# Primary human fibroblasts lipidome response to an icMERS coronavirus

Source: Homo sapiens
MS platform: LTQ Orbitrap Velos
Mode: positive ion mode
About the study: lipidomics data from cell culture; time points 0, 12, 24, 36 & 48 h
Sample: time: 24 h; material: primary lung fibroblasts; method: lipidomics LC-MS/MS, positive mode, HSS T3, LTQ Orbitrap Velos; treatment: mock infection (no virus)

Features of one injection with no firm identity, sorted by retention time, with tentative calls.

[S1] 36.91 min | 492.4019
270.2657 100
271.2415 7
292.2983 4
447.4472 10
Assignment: Ion formula C28H55NNaO4+; adduct and structure open. Another ion of the same compound would help confirm this. Much of the strong signal is not assigned to this ion.

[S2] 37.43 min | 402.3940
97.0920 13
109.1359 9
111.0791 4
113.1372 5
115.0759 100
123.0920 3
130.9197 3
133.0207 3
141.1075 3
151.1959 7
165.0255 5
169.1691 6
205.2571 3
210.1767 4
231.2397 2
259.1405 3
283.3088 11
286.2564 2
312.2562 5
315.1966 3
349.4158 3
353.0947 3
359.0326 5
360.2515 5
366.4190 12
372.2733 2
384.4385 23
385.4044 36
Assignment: Best ion formula, uncertain: C24H52NO3+. (p = 0.81)

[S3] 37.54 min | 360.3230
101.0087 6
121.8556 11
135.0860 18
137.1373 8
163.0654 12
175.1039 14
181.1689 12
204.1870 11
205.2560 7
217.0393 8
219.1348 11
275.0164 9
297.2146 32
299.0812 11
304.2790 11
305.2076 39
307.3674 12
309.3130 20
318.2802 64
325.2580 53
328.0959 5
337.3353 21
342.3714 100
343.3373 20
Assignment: Ion formula C22H43NNaO+; adduct and structure open. Another ion of the same compound would help confirm this. Much of the strong signal is not assigned to this ion.
